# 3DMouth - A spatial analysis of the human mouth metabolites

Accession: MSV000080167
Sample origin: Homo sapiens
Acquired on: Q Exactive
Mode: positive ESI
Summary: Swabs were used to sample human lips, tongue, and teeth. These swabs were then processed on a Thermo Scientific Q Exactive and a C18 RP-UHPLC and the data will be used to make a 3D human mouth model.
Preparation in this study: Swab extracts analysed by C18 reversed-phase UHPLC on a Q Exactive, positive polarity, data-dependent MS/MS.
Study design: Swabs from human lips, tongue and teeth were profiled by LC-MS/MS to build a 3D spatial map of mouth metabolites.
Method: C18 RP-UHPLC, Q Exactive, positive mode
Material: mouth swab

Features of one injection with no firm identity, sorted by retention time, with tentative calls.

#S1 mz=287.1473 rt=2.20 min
DOMINANT:
214.059 [C9H9N3NaO2+ loss of C4H11N],287.147 [C13H20N4NaO2+ precursor]
MINOR:
100.077,114.092 [C6H12NO+ loss of C7H8N3NaO],158.118 [C8H16NO2+ loss of C5H4N3Na],179.000,215.065,271.031
Call: Tentative composition C13H20N4NaO2+. This ion alone may not settle the call.

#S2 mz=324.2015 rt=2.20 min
DOMINANT:
100.076
INTERMEDIATE:
88.076,89.060 [C4H9O2+],133.086,173.081,217.107,261.133 [C12H21O6+ loss of C2H9NO]
MINOR:
87.045 [C4H7O2+],155.070,218.113
Call: Composition C14H30NO7+; not identified further. This scan alone may not settle the call.

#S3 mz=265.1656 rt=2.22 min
DOMINANT:
100.076 [C5H10NO+ loss of C8H11N3O],248.139 [C13H18N3O2+ loss of NH3],265.166 [C13H21N4O2+ precursor]
INTERMEDIATE:
75.100,149.071 [C8H9N2O+ loss of C5H12N2O],167.081 [C8H11N2O2+ loss of C5H10N2],184.133 [C10H18NO2+ loss of C3H3N3]
MINOR:
83.087 [C6H11+ loss of C7H10N4O2],102.055 [C4H8NO2+ loss of C9H13N3],192.076 [C9H10N3O2+ loss of C4H11N]
Call: C13H21N4O2+; most likely C13H20N4O2 as [M+H]+. No structure assigned. Likely class: Benzene and substituted derivatives.

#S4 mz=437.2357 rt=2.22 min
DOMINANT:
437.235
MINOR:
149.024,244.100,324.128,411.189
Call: Composition C18H38NaO10+; not identified further. This ion alone may not settle the call.

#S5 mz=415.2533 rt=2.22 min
DOMINANT:
89.060 [C4H9O2+],133.086,216.123
INTERMEDIATE:
123.117 [C9H15+],177.112 [C8H17O4+],202.107
MINOR:
87.045 [C4H7O2+],99.044 [C5H7O2+],145.051 [C6H9O4+],159.065 [C7H11O4+]
Call: [M+H]+ of C18H38O10, probably Nonaethylene glycol, OCCOCCOCCOCCOCCOCCOCCOCCOCCO. Likely class: Organooxygen compounds.
Chance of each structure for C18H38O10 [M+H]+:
  Nonaethylene glycol, OCCOCCOCCOCCOCCOCCOCCOCCOCCO, p=86%
  not listed, p=14%

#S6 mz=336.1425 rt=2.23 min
DOMINANT:
336.143 [C16H19N5NaO2+ precursor]
INTERMEDIATE:
214.059 [C9H9N3NaO2+ loss of C7H10N2]
MINOR:
87.045 [C4H7O2+],88.077 [C4H10NO+],100.077 [C5H10NO+],103.077 [C5H11O2+],188.080,293.165,298.151,319.119 [C16H16N4NaO2+ loss of NH3]
Call: Tentative composition C16H19N5NaO2+. This ion alone may not settle the call.

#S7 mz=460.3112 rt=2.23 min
DOMINANT:
89.060 [C4H9O2+],133.086,177.112 [C8H17O4+],415.253 [C18H39O10+ loss of C2H7N]
INTERMEDIATE:
87.046 [C4H7O2+],416.266
MINOR:
90.064,103.040 [C4H7O3+],131.072,134.091
Call: [M+NH4]+ of C20H42O10; best candidate, uncertain: PEG-10EO, CCOCCOCCOCCOCCOCCOCCOCCOCCOCCO. Likely class: Organooxygen compounds.
Chance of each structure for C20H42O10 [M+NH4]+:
  PEG-10EO, CCOCCOCCOCCOCCOCCOCCOCCOCCOCCO, p=54%
  not listed, p=46%

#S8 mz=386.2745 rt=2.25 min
DOMINANT:
89.060 [C4H9O2+],103.076 [C5H11O2+],133.086,147.102 [C7H15O3+],341.217 [C15H33O8+ loss of C2H7N],386.275 [C17H40NO8+ precursor]
INTERMEDIATE:
177.112 [C8H17O4+],342.220
MINOR:
104.079,134.089
Call: Tentative composition C17H40NO8+.

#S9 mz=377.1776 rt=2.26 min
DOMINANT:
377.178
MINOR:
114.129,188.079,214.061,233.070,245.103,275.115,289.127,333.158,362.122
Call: Composition C15H30NaO9+; not identified further. This ion alone may not settle the call.

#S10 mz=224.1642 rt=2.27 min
DOMINANT:
142.086 [C7H12NO2+ loss of C6H10],224.164 [C13H22NO2+ precursor]
MINOR:
83.086,127.063,143.090,155.975,200.972
Call: C13H22NO2+; most likely C13H21NO2 as [M+H]+. No structure assigned.

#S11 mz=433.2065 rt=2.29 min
DOMINANT:
155.070
INTERMEDIATE:
111.044 [C6H7O2+],156.074,173.081,217.107 [C10H17O5+],433.207 [C20H33O10+ precursor]
MINOR:
83.050 [C5H7O+],127.075 [C7H11O2+],129.055 [C6H9O3+],389.180 [C18H29O9+ loss of C2H4O]
Call: [M+H]+ of C20H32O10; best candidate, uncertain: 1,4,7,14,17,20-hexaoxacyclohexacosane-8,13,21,26-tetrone, O=C1CCCCC(=O)OCCOCCOC(=O)CCCCC(=O)OCCOCCO1. Likely class: Carboxylic acids and derivatives.
Chance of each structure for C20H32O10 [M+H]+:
  1,4,7,14,17,20-hexaoxacyclohexacosane-8,13,21,26-tetrone, O=C1CCCCC(=O)OCCOCCOC(=O)CCCCC(=O)OCCOCCO1, p=67%
  not listed, p=33%

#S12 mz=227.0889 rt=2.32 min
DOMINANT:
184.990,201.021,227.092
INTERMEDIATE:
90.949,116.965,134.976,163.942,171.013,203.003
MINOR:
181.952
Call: Reads as inorganic or metal-containing ion. This scan alone may not settle the call.

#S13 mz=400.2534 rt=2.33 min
DOMINANT:
87.045 [C4H7O2+],89.060 [C4H9O2+],103.076 [C5H11O2+],113.061 [C6H9O2+],133.086,147.103 [C7H15O3+],193.097
INTERMEDIATE:
101.061 [C5H9O2+],177.114 [C8H17O4+],253.168
Call: Tentative composition C17H38NO9+.

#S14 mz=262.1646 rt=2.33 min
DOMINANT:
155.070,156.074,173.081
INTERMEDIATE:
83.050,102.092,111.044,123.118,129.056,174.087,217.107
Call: Tentative composition C12H24NO5+. This scan alone may not settle the call.

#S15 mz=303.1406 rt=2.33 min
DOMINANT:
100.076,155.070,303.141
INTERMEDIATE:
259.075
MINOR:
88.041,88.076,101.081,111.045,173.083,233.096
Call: Composition C12H24NaO7+; not identified further. This ion alone may not settle the call.

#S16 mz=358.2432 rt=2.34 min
DOMINANT:
89.060 [C4H9O2+],103.076 [C5H11O2+],133.086,147.101 [C7H15O3+]
INTERMEDIATE:
177.112 [C8H17O4+ loss of C7H19NO4],341.217 [C15H33O8+ loss of NH3]
MINOR:
104.079,134.089,148.105,342.220
Call: [M+NH4]+ of C15H32O8, probably COCCOCCOCCOCCOCCOCCOCCO. Likely class: Organooxygen compounds.
Chance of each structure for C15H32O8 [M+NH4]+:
  COCCOCCOCCOCCOCCOCCOCCO, p=76%
  not listed, p=24%

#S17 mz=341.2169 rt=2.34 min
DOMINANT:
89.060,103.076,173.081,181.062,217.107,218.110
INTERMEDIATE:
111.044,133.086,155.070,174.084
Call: Tentative composition C15H33O8+. Much of the strong signal is not assigned to this ion.

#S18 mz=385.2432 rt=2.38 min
DOMINANT:
89.060 [C4H9O2+],103.076 [C5H11O2+],133.086
INTERMEDIATE:
147.101 [C7H15O3+]
MINOR:
87.045 [C4H7O2+],90.063,104.079,134.089,177.112 [C8H17O4+],257.050
Call: [M+H]+ of C17H36O9; best candidate, uncertain: COCCOCCOCCOCCOCCOCCOCCOCCO. Likely class: Organooxygen compounds.
Chance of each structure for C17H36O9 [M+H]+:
  COCCOCCOCCOCCOCCOCCOCCOCCO, p=53%
  not listed, p=47%

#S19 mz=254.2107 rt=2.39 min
DOMINANT:
90.055 [C3H8NO2+ loss of C12H20],172.133 [C9H18NO2+ loss of C6H10],254.211 [C15H28NO2+ precursor]
INTERMEDIATE:
83.086 [C6H11+ loss of C9H17NO2],173.136
MINOR:
152.143 [C10H18N+ loss of C5H10O2],195.198,238.099
Call: Tentative composition C15H28NO2+.

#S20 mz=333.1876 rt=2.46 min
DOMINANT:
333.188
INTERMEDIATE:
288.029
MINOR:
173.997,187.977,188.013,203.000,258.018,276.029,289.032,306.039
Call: Composition C14H30NaO7+; not identified further. This ion alone may not settle the call.

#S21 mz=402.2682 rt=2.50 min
DOMINANT:
89.060 [C4H9O2+],103.076 [C5H11O2+],133.086,147.101 [C7H15O3+]
INTERMEDIATE:
123.092,149.071,177.112 [C8H17O4+],385.243 [C17H37O9+ loss of NH3]
MINOR:
182.190 [C12H24N+],193.097
Call: [M+NH4]+ of C17H36O9, probably COCCOCCOCCOCCOCCOCCOCCOCCO.
Chance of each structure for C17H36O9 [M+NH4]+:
  COCCOCCOCCOCCOCCOCCOCCOCCO, p=76%
  not listed, p=24%

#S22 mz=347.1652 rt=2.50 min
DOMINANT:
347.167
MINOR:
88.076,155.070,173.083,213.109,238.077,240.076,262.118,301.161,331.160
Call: Tentative composition C14H28NaO8+. This ion alone may not settle the call.

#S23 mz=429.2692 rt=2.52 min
DOMINANT:
89.060 [C4H9O2+],103.076 [C5H11O2+],133.086
INTERMEDIATE:
147.101 [C7H15O3+]
MINOR:
87.045 [C4H7O2+],90.063,104.079,134.089,177.112 [C8H17O4+]
Call: [M+H]+ of C19H40O10, probably nonaethylene glycol monomethyl ether, COCCOCCOCCOCCOCCOCCOCCOCCOCCO. Likely class: Organooxygen compounds.
Chance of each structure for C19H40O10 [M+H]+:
  nonaethylene glycol monomethyl ether, COCCOCCOCCOCCOCCOCCOCCOCCOCCO, p=76%
  not listed, p=24%

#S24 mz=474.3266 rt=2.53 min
DOMINANT:
89.060 [C4H9O2+],103.076 [C5H11O2+],133.086,147.101 [C7H15O3+],474.326 [C21H48NO10+ precursor]
INTERMEDIATE:
177.112 [C8H17O4+],429.269 [C19H41O10+ loss of C2H7N]
MINOR:
104.079,134.089,430.272
Call: C21H48NO10+; most likely C21H44O10 as [M+NH4]+. No structure assigned. This scan alone may not settle the call.

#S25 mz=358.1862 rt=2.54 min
DOMINANT:
149.071 [C8H9N2O+],167.118 [C9H15N2O+ loss of C9H9N3O2]
INTERMEDIATE:
89.060,103.076 [C5H11O2+],122.084,123.092 [C7H11N2+],149.107 [C9H13N2+],166.097 [C8H12N3O+ loss of C10H12N2O2],168.121,193.097 [C10H13N2O2+ loss of C8H11N3O]
Call: C18H24N5O3+; most likely C18H23N5O3 as [M+H]+. No structure assigned.

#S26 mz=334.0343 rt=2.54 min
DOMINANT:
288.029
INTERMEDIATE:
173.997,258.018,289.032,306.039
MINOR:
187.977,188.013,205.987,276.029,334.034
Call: Probably not a sample metabolite as such: iron adduct ion, FeC11H18O8+.

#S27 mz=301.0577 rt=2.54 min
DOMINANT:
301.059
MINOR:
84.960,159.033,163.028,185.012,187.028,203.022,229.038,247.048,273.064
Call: Reads as metal adduct ion.

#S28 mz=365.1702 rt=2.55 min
DOMINANT:
149.071 [C8H9N2O+]
INTERMEDIATE:
150.075,217.107 [C10H17O5+ loss of C8H8N2O]
MINOR:
155.070,173.081,261.133
Call: C18H25N2O6+; most likely C18H24N2O6 as [M+H]+. No structure assigned. This scan alone may not settle the call.

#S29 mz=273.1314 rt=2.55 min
DOMINANT:
200.043 [C8H7N3NaO2+ loss of C4H11N]
INTERMEDIATE:
201.046
MINOR:
111.044 [C6H7O2+ loss of C6H11N4Na],126.093 [C7H12NO+ loss of C5H6N3NaO],155.070,200.017,229.106
Call: C12H18N4NaO2+; most likely C12H18N4O2 as [M+Na]+. No structure assigned. This ion alone may not settle the call.

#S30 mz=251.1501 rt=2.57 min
DOMINANT:
75.100,100.076 [C5H10NO+ loss of C7H9N3O],111.044 [C6H7O2+ loss of C6H12N4],155.070,173.081,234.123 [C12H16N3O2+ loss of NH3],251.150 [C12H19N4O2+ precursor]
INTERMEDIATE:
129.055,153.049,217.107 [C11H13N4O+ loss of CH6O]
Call: C12H19N4O2+; most likely C12H18N4O2 as [M+H]+. No structure assigned.

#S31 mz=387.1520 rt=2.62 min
DOMINANT:
103.076 [C5H11O2+],387.152 [C18H24N2NaO6+ precursor]
INTERMEDIATE:
135.047,147.101 [C7H15O3+],155.070
MINOR:
89.060 [C4H9O2+],109.032,140.068 [C5H11NNaO2+],147.047,179.073
Call: Tentative composition C18H24N2NaO6+. This ion alone may not settle the call.

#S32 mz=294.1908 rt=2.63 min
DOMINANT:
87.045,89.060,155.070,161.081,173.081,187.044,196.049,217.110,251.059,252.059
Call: Tentative composition C13H28NO6+. This scan alone may not settle the call. Much of the strong signal is not assigned to this ion.

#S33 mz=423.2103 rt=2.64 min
DOMINANT:
423.209 [C19H32N2NaO7+ precursor]
INTERMEDIATE:
275.146 [C11H24NaO6+ loss of C8H8N2O]
MINOR:
149.072 [C8H9N2O+],170.155 [C10H20NO+],275.934,276.157 [C14H23NNaO3+ loss of C5H9NO4],324.089
Call: C19H32N2NaO7+; most likely C19H32N2O7 as [M+Na]+. No structure assigned. This ion alone may not settle the call.

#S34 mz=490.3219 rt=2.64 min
DOMINANT:
89.060 [C4H9O2+],103.076 [C5H11O2+],133.086,147.101 [C7H15O3+]
INTERMEDIATE:
177.112 [C8H17O4+]
MINOR:
87.045 [C4H7O2+],90.063,104.079,134.089,473.295 [C21H45O11+ loss of NH3]
Call: [M+NH4]+ of C21H44O11, probably COCCOCCOCCOCCOCCOCCOCCOCCOCCOCCO. Likely class: Organooxygen compounds.
Chance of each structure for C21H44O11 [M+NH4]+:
  COCCOCCOCCOCCOCCOCCOCCOCCOCCOCCO, p=75%
  not listed, p=25%
